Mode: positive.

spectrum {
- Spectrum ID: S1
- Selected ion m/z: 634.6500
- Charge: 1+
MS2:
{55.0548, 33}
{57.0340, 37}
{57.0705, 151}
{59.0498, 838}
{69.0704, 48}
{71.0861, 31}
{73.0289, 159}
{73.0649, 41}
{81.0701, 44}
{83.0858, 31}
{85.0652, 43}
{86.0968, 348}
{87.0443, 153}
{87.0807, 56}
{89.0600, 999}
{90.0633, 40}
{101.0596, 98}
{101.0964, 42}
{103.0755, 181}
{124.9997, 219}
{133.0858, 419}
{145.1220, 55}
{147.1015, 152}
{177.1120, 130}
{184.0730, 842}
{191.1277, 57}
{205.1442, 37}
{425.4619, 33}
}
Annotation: Low-mass fragments fit 89.0600 C4H9O2+, 87.0443 C4H7O2+, 86.0968 C5H12N+, 73.0289 C3H5O2+, 59.0498 C3H7O+, 57.0705 C4H9+. Possible markers: 89.0600 (polyethylene glycol unit). Formula: undetermined. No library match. It comes off at 9.4 min.

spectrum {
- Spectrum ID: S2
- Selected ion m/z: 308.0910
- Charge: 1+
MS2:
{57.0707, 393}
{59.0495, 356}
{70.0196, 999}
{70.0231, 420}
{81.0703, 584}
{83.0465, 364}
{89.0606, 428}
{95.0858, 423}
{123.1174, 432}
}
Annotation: Tentative composition C18H14NO4+. A better scan would help confirm this. It comes off at 9.4 min.

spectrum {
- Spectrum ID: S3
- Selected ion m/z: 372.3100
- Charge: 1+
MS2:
{55.0548, 62} C4H7+
{57.0705, 91} C4H9+
{57.9184, 38}
{63.9825, 39}
{69.0706, 94} C5H9+
{71.0862, 177} C5H11+
{73.0289, 195} C3H5O2+
{81.0701, 92} C6H9+
{89.0600, 80}
{95.0858, 55} C7H11+
{108.0928, 43}
{129.0544, 68} C6H9O3+
{133.0858, 61}
{174.9340, 42}
{184.0730, 220}
{196.9737, 59}
{281.7870, 47}
{283.2628, 999} C18H35O2+ loss of C3H7NO2
{327.2026, 43}
{344.1753, 167}
{354.3239, 70}
{356.2112, 561}
}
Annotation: Tentative composition C21H42NO4+. A better scan would help confirm this. Confidence 0.70. It comes off at 9.4 min.

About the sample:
Source: Papio
Mass spectrometer: Q Exactive
Preparation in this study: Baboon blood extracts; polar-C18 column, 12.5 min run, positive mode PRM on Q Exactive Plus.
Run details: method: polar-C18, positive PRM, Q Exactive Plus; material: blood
Title: Massive UTEP BB Pos PRM 04192019
